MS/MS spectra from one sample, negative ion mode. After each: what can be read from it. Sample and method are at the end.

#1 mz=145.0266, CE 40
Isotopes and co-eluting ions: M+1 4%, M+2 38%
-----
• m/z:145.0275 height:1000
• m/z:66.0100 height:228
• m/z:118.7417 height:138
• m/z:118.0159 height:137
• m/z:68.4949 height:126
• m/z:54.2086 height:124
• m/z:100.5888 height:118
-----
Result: Best ion formula, uncertain: C5HN6-. RT = 9.9 min

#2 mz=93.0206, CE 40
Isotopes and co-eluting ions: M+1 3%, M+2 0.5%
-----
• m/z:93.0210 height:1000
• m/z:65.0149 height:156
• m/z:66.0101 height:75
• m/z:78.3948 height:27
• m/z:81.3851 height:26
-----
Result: Likely formula C3H2N4 ([M-H]-, ion C3HN4-). RT = 9.8 min

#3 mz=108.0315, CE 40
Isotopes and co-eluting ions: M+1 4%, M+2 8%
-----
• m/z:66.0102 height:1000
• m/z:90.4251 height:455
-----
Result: Composition C3H2N5-; not identified further. May be an in-source fragment. RT = 9.8 min

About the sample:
Mass spectrometer: Thermo Orbitrap Exploris 120
Preparation in this study: Colon (25 mg) homogenised in cold 80% methanol, dried, reconstituted; HILIC ( Premier ZHILIC) on Orbitrap Exploris 120, negative ESI, m/z 70-1050, pooled QC runs.
This injection: run type: pooled QC; chromatography: HILIC; Premier ZHILIC column (2.1 × 100 mm, 1.7 μm); material: Colon
Dataset: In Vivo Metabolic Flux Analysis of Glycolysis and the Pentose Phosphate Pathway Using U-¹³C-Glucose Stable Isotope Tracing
